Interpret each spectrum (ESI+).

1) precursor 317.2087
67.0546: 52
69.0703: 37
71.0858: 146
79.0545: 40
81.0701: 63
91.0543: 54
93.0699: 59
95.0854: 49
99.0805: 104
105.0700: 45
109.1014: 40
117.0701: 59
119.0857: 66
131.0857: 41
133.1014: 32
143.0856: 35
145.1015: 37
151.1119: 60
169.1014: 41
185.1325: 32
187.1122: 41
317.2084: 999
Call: Peaks explained: 119.0857 C9H11+, 99.0805 C6H11O+, 81.0701 C6H9+, 71.0858 C5H11+. C18H30NaO3+; most likely C18H30O3 as [M+Na]+. No structure assigned. tR 318 s.

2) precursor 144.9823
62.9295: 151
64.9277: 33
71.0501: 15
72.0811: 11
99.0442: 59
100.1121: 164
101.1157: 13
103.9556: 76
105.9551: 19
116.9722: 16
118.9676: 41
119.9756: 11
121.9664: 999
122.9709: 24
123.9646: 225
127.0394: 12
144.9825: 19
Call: Likely inorganic or metal-containing ion. tR 319 s.

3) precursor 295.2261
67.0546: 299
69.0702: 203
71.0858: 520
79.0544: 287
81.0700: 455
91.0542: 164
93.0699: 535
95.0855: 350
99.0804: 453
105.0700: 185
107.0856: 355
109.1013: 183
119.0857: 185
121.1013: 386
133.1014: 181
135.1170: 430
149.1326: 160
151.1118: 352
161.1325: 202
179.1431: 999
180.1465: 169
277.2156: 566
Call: Neutral losses: H2O to 277.2156. Fragments: 277.2156 C18H29O2+, 179.1431 C12H19O+. A weak lead: FA 18:3;O, C18H30O3, [M+H]+. tR 320 s.

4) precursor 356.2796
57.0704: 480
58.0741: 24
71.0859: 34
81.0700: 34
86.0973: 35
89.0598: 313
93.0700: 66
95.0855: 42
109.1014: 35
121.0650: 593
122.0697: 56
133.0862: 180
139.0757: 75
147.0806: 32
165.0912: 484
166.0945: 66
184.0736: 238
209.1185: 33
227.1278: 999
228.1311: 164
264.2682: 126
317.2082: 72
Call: Fragments: 264.2682 C18H34N+, 227.1278 C12H19O4+, 165.0912 C10H13O2+, 139.0757 C8H11O2+, 121.0650 C8H9O+, 57.0704 C4H9+. Likely CC(C)(C)CC(C)(C)c1ccc(OCCOCCOCCO)cc1 (C20H34O4, [M+NH4]+). Likely class: Benzene and substituted derivatives. tR 320 s.
Ranked candidates for C20H34O4 [M+NH4]+: CC(C)(C)CC(C)(C)c1ccc(OCCOCCOCCO)cc1 0.71; something else 0.29

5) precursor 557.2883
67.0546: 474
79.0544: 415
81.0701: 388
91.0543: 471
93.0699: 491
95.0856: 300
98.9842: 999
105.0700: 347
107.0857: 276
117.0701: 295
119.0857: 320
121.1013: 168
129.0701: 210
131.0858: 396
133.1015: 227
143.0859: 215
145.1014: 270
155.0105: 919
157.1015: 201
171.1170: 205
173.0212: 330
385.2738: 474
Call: Assigned ions: 155.0105 C3H8O5P+, 98.9842 H4O4P+. A weak lead: LPG 22:6, C28H45O9P, [M+H]+. tR 320 s.

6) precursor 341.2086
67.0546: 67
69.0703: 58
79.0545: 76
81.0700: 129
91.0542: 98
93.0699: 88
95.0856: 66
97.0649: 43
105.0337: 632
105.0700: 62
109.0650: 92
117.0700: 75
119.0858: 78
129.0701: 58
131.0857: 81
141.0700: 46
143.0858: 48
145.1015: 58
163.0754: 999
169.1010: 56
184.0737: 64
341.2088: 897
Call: C20H30NaO3+; most likely C20H30O3 as [M+Na]+. No structure assigned. This scan alone may not settle the call. tR 321 s.

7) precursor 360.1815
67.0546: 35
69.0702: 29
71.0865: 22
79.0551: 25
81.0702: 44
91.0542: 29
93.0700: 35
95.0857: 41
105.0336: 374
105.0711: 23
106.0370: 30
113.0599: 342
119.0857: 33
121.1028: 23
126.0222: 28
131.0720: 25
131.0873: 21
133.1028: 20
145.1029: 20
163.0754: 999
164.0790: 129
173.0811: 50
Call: Peaks explained: 173.0811 C8H13O4+, 163.0754 C10H11O2+, 113.0599 C6H9O2+, 105.0336 C7H5O+. [M+NH4]+ of C20H22O5; best candidate, uncertain: Di(propylene glycol) dibenzoate, CC(COCC(C)OC(=O)c1ccccc1)OC(=O)c1ccccc1. Likely class: Benzene and substituted derivatives. tR 321 s.
Ranked candidates for C20H22O5 [M+NH4]+: Di(propylene glycol) dibenzoate, CC(COCC(C)OC(=O)c1ccccc1)OC(=O)c1ccccc1 0.60; 2-(2-benzoyloxypropoxy)propyl benzoate, CC(COC(=O)c1ccccc1)OCC(C)OC(=O)c1ccccc1 0.14; 2-(1-benzoyloxypropan-2-yloxy)propyl benzoate, CC(COC(=O)c1ccccc1)OC(C)COC(=O)c1ccccc1 0.06; 3-(3-benzoyloxypropoxy)propyl benzoate, O=C(OCCCOCCCOC(=O)c1ccccc1)c1ccccc1 0.04; something else 0.16

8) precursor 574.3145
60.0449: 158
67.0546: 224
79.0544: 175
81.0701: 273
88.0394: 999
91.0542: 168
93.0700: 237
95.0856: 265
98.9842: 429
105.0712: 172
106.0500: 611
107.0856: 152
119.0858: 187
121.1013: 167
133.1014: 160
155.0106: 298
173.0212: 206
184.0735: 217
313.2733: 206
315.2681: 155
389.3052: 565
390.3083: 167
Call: Main product ions: 389.3052 C25H41O3+, 106.0500 C3H8NO3+, 98.9842 H4O4P+, 88.0394 C3H6NO2+. A weak lead: LPS 22:4, C28H48NO9P, [M+H]+. tR 321 s.

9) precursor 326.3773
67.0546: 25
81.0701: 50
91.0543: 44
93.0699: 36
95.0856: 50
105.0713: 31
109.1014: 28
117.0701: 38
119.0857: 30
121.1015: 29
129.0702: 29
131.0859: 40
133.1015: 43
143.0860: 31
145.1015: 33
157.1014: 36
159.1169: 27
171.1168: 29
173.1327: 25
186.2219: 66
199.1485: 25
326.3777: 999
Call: By mass alone: 117.0701 C9H9+, 95.0856 C7H11+, 93.0699 C7H9+, 91.0543 C7H7+, 81.0701 C6H9+. Often a marker: 91.0543 (benzyl or tropylium); isomers are possible. Ranked ion formulas (unconfirmed): C22H48N+ (score 0.50, explains 91%). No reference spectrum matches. tR 322 s.

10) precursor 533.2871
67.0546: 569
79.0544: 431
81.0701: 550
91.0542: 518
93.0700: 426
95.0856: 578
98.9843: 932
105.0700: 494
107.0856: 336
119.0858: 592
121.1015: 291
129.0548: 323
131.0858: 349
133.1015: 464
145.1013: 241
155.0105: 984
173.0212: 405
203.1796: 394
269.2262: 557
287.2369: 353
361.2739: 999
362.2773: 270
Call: Peaks explained: 361.2739 C23H37O3+, 155.0105 C3H8O5P+, 119.0858 C9H11+, 98.9843 H4O4P+, 95.0856 C7H11+, 67.0546 C5H7+. A weak lead: LPG 20:4, C26H45O9P, [M+H]+. tR 322 s.

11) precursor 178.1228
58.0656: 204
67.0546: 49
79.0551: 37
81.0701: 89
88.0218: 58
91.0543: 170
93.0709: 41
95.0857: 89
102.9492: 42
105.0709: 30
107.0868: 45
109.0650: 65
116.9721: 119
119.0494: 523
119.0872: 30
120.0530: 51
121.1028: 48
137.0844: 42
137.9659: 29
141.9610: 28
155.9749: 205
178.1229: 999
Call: Neutral losses: C3H9N to 119.0494. Main product ions: 119.0494 C8H7O+, 58.0656 C3H8N+. C11H16NO+; most likely C11H16NO as [M]+. No structure assigned. tR 322 s.
Ranked candidates for C11H16NO [M]+: (2-formylphenyl)methyl-trimethylazanium, C[N+](C)(C)Cc1ccccc1C=O 0.17; trimethyl(phenacyl)azanium, C[N+](C)(C)CC(=O)c1ccccc1 0.14; (3-formylphenyl)methyl-trimethylazanium, C[N+](C)(C)Cc1cccc(C=O)c1 0.12; (4-formylphenyl)methyl-trimethylazanium, C[N+](C)(C)Cc1ccc(C=O)cc1 0.10; something else 0.47

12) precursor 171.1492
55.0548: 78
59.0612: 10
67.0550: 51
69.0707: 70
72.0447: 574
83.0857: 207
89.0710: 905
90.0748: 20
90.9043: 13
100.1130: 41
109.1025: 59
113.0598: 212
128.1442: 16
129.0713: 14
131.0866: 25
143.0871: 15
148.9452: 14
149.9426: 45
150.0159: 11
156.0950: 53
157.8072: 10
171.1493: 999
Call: Peaks explained: 89.0710 C3H9N2O+, 72.0447 C3H6NO+. C9H19N2O+; most likely C9H18N2O as [M+H]+. No structure assigned. tR 323 s.
Ranked candidates for C9H18N2O [M+H]+: 3-Cyclohexyl-1,1-dimethylurea, CN(C)C(=O)NC1CCCCC1 0.13; something else 0.87

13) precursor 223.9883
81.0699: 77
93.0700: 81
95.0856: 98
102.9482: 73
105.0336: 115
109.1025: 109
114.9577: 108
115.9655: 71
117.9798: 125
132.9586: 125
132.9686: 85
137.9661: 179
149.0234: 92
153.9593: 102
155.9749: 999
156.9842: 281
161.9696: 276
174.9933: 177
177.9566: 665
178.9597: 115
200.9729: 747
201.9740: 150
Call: Likely inorganic or metal-containing ion. tR 323 s.

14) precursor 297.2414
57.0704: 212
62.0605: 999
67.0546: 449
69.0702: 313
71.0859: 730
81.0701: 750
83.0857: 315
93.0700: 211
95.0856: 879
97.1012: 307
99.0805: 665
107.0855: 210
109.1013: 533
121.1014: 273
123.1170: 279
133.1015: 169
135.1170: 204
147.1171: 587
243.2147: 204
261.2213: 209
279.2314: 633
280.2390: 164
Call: Neutral losses: H2O to 279.2314, 2 H2O to 261.2213. Fragments: 99.0805 C6H11O+, 95.0856 C7H11+, 81.0701 C6H9+, 71.0859 C5H11+. Ion formula C18H33O3+; adduct and structure open. tR 323 s.

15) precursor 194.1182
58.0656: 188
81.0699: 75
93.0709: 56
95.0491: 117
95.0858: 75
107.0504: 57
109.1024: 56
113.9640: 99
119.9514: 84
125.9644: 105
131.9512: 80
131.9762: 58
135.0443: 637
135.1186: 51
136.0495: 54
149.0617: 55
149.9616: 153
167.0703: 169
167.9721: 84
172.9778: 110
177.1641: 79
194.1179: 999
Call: Neutral losses: C3H9N to 135.0443. Peaks explained: 135.0443 C8H7O2+, 58.0656 C3H8N+. C11H16NO2+; most likely C11H15NO2 as [M+H]+. No structure assigned. tR 324 s.

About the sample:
Species: Mus musculus
Acquired on: Q-Exactive
Preparation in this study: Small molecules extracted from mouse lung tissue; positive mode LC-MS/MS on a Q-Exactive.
Material: lung tissue
Genotype: LDLR knockout
Latitude and longitude as deposited: 32.84 N, 117.26 W
Treatment: intermittent hypoxia/hypercapnia (IHH)
Time: 6 weeks
Medium: high-fat diet
Method: positive mode LC-MS/MS, Q-Exactive
Setting: In chamber
Data set: Mouse Lung Tissue Extract
